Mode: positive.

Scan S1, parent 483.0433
# abundant (over 40%)
447.0662 [C20H22Cl2N2NaO2S+], 449.0627, 483.0420 [C20H23Cl3N2NaO2S+ precursor]
# less abundant (10 to 40%)
143.0273 [C5H7N2OS+], 179.0011, 188.0524 [C11H10NS+], 206.9969, 448.0697, 450.0608 [C20H22Cl3N2NaO2+•]
# low abundance (up to 10%)
134.0970 [C9H12N+], 145.0396, 173.0312, 180.9973, 202.0636 [C15H8N+], 219.0915, 236.9796, 268.1345, 389.1071, 425.0799, 444.0591, 445.0486, 446.0558, 446.9800, 451.0654
What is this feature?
[M+Na]+ of C20H23Cl3N2O2S; best candidate, uncertain: Barbamide, COC(=CC(=O)N(C)C(Cc1ccccc1)c1nccs1)CC(C)C(Cl)(Cl)Cl. Likely class: Benzene and substituted derivatives. Eluted at 365 s.
Candidates for C20H23Cl3N2O2S [M+Na]+, with the chance of each: Barbamide, COC(=CC(=O)N(C)C(Cc1ccccc1)c1nccs1)CC(C)C(Cl)(Cl)Cl (0.62); something else (0.38)

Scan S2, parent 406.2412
# abundant (over 40%)
406.2410 [C23H36NO3S+ precursor]
# less abundant (10 to 40%)
166.0684 [C9H12NS+]
# low abundance (up to 10%)
95.0492 [C6H7O+], 97.0108 [C5H5S+], 99.0262 [C5H7S+], 106.0660, 109.0637 [C7H9O+], 117.0698, 120.0810 [C8H10N+], 124.0219 [C6H6NS+], 125.0286, 129.0677, 133.0905, 134.0961 [C9H12N+], 137.0416 [C8H9S+], 138.0369 [C7H8NS+], 140.0529 [C7H10NS+], 152.0525 [C8H10NS+], 153.0606 [C8H11NS+•], 167.0718, 180.0833 [C10H14NS+], 181.0910, 194.0988 [C11H16NS+], 195.1054, 224.1111, 250.1260 [C14H20NOS+], 276.1411 [C16H22NOS+], 388.2295 [C23H34NO2S+]
What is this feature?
Best ion formula, uncertain: C23H36NO3S+. Eluted at 245 s.

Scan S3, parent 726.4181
# abundant (over 40%)
726.4165 [C40H57N5NaO6+ precursor]
# less abundant (10 to 40%)
316.1631
# low abundance (up to 10%)
178.0930, 314.1443 [C12H20N5O5+], 317.1649, 362.2190, 363.2122 [C19H32NaO5+], 371.7007, 372.1930, 387.1913, 397.1844, 405.2521, 463.2816, 464.2740, 490.3058, 526.2632, 536.2770 [C33H39NNaO4+], 536.3170, 655.7300, 723.4072, 723.9146
What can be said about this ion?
[M+Na]+ of C40H57N5O6; a weak lead is Carmabin A, C#CCCCCC(C)CC(C)C(=O)N(C)C(Cc1ccccc1)C(=O)NC(C)C(=O)N(C)C(C)C(=O)N(C)C(Cc1ccc(OC)cc1)C(N)=O or something close to it. Likely class: Carboxylic acids and derivatives. A better scan would help confirm this. Eluted at 294 s.
Candidates for C40H57N5O6 [M+Na]+, with the chance of each: Carmabin A, C#CCCCCC(C)CC(C)C(=O)N(C)C(Cc1ccccc1)C(=O)NC(C)C(=O)N(C)C(C)C(=O)N(C)C(Cc1ccc(OC)cc1)C(N)=O (0.51); something else (0.49)

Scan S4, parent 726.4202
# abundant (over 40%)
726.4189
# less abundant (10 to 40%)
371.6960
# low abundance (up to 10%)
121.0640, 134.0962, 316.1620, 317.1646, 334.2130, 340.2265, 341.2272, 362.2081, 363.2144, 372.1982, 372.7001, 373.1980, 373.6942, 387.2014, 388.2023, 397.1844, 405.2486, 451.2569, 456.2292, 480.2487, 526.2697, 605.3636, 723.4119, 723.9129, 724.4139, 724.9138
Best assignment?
The ion is C40H57N5NaO6+. Eluted at 298 s.

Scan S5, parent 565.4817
# abundant (over 40%)
311.2564 [C19H35O3+], 547.4695 [C35H63O4+]
# less abundant (10 to 40%)
312.2606, 548.4717, 565.4822 [C35H65O5+ precursor]
# low abundance (up to 10%)
95.0897, 105.0702 [C8H9+], 107.0863, 121.0993, 123.1121, 135.1147, 137.1317 [C10H17+], 149.1296, 152.1473, 157.1532, 159.1154, 163.1508, 175.1449, 219.2101 [C16H27+], 237.2196 [C16H29O+], 238.2248, 255.2296, 291.2288, 311.2068, 410.8154, 549.4673
Which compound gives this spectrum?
Best ion formula, uncertain: C35H65O5+. Eluted at 587 s.

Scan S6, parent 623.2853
# abundant (over 40%)
545.2515 [C34H33N4O3+], 623.2832 [C36H39N4O6+ precursor]
# less abundant (10 to 40%)
408.2319 [C29H30NO+], 413.9722, 459.2175, 486.2009 [C28H28N3O5+], 504.2554, 535.2623, 546.2568, 547.2684 [C34H35N4O3+], 573.2488 [C35H33N4O4+], 605.2711 [C36H37N4O5+], 606.2869
# low abundance (up to 10%)
407.2241 [C29H29NO+•], 420.2328 [C30H30NO+], 421.2382, 422.2357 [C29H30N2O+•], 473.2230 [C32H29N2O2+], 475.2119, 477.2232, 485.2242, 499.2035, 503.2452 [C32H31N4O2+], 517.2566, 540.0083, 547.1459, 563.2621 [C34H35N4O4+], 574.2521
Best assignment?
Ion C36H39N4O6+, likely [M+H]+ of C36H38N4O6; structure open. Likely class: Tetrapyrroles and derivatives. A better scan would help confirm this. Eluted at 522 s.

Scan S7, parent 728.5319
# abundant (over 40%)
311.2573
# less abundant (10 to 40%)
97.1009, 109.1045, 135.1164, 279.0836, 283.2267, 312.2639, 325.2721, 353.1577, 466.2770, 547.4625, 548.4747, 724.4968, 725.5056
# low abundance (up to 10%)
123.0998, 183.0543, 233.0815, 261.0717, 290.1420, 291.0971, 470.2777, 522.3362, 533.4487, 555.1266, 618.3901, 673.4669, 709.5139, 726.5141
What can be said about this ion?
Low-mass fragments fit 135.1164 C10H15+, 97.1009 C7H13+. No confident formula. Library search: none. Eluted at 638 s.

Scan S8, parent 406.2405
# abundant (over 40%)
406.2403 [C23H36NO3S+ precursor]
# less abundant (10 to 40%)
166.0683 [C9H12NS+]
# low abundance (up to 10%)
95.0482 [C6H7O+], 97.0091, 105.0576, 105.0724 [C5H13S+], 114.0383, 120.0815, 138.0365 [C7H8NS+], 140.0551, 143.0852 [C11H11+], 152.0520 [C8H10NS+], 153.0605 [C8H11NS+•], 161.0970, 167.0723, 178.0676 [C10H12NS+], 180.0830 [C10H14NS+], 181.0903, 194.0972, 195.1044 [C8H19O3S+], 224.1119, 250.1268, 276.1427, 293.1451, 370.2205 [C23H32NOS+], 374.2181, 388.2270, 390.2450
What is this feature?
Best ion formula, uncertain: C23H36NO3S+. Eluted at 244 s.

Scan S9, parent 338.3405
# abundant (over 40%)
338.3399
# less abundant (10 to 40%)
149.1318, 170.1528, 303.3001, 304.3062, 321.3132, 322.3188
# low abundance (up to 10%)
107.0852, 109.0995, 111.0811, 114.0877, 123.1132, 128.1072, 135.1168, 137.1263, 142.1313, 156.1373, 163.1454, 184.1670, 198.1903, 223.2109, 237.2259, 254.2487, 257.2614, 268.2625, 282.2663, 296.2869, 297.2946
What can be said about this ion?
Likely the lipid FA 22:1 amide (C22H43NO, [M+H]+). Eluted at 564 s.

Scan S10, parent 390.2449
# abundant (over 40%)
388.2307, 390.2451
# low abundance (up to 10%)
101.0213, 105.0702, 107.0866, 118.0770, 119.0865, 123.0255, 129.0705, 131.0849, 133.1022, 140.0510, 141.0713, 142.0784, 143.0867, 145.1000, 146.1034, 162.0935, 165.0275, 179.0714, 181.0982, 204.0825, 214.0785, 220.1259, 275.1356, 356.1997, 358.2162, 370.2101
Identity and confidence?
Low-mass fragments fit 145.1000 C11H13+, 131.0849 C10H11+, 105.0702 C8H9+. No confident formula. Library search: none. Eluted at 242 s.

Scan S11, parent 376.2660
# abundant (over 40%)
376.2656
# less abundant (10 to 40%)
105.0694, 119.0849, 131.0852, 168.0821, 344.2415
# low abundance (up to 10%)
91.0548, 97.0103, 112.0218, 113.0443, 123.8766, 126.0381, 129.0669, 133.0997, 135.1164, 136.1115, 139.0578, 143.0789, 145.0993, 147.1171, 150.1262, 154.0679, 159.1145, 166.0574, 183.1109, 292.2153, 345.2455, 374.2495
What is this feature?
Low-mass fragments fit 147.1171 C11H15+, 136.1115 C9H14N+, 135.1164 C10H15+, 131.0852 C10H11+, 119.0849 C9H11+, 105.0694 C8H9+, 91.0548 C7H7+. Often a marker: 91.0548 (benzyl or tropylium); isomers are possible. No confident formula. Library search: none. Eluted at 407 s.

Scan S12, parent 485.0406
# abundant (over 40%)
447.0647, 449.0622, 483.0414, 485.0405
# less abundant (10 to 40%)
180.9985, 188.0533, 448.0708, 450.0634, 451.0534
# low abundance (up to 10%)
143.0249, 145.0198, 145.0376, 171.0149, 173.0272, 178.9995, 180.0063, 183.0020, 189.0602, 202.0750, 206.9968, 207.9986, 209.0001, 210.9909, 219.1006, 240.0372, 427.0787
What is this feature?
Mass differences fit H2S to 451.0534, HCl to 449.0622. No confident formula. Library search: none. Eluted at 381 s.

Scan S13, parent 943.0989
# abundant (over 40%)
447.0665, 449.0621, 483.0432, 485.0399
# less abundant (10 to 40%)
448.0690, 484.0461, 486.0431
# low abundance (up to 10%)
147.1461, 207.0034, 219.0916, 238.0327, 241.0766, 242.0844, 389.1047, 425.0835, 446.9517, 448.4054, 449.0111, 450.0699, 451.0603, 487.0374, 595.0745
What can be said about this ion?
Best ion formula, uncertain: C40H46Cl6N4NaO4S2+. Eluted at 386 s.

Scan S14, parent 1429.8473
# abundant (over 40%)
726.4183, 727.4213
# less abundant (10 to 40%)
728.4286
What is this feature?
Best ion formula, uncertain: C80H114N10NaO12+. Another ion of the same compound would help confirm this. Some main peaks are unassigned, so the spectrum may be mixed. Eluted at 296 s.

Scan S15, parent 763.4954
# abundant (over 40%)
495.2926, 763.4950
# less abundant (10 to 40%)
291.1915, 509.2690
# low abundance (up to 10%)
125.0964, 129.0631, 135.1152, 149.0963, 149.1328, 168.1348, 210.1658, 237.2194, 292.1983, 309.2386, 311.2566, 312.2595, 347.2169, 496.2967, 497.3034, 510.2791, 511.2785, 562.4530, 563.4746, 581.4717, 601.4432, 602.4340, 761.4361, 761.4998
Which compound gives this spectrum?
Low-mass fragments fit 149.1328 C11H17+, 149.0963 C10H13O+, 125.0964 C8H13O+. No confident formula. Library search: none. Eluted at 539 s.

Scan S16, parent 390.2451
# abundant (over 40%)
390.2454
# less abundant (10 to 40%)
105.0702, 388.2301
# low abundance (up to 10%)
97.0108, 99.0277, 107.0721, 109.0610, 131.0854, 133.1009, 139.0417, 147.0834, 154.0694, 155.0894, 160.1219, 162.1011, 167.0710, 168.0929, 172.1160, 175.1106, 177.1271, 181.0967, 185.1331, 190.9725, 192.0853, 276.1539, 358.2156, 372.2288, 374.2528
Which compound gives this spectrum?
Best ion formula, uncertain: C23H36NO2S+. Eluted at 244 s.

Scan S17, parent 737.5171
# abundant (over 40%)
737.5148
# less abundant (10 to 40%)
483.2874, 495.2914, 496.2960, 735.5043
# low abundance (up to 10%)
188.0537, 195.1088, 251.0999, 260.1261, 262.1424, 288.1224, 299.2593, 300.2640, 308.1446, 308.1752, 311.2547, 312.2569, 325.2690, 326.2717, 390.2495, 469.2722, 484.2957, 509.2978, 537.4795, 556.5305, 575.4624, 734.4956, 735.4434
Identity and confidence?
Mass differences fit C6H10O5 to 575.4624. No confident formula. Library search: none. Eluted at 647 s.

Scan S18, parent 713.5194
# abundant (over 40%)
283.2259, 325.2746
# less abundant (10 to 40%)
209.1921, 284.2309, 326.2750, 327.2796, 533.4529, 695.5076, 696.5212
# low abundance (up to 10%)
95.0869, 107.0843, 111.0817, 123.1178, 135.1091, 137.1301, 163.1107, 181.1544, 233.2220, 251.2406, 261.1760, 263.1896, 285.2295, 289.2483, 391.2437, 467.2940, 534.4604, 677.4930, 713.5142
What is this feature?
The ion is C40H73O10+. A better scan would help confirm this. Eluted at 624 s.

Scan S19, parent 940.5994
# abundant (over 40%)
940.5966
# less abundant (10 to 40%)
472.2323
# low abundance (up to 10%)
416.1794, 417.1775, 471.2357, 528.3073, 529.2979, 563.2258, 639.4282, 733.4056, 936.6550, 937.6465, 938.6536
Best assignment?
Best ion formula, uncertain: C56H84NaO10+. The selected precursor is its M+1 isotope peak. Eluted at 604 s.

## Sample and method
Study organism: Alcyonacea
Instrument: maXis 4G
Preparation in this study: Extracts analysed on a maXis 4G Q-TOF mass spectrometer.
Study design: Extracts of coral samples and some cyanobacterial collections were profiled by LC-MS/MS for a GNPS molecular networking survey.
Run details: method: maXis 4G, LC-MS/MS
Study: SIO coral
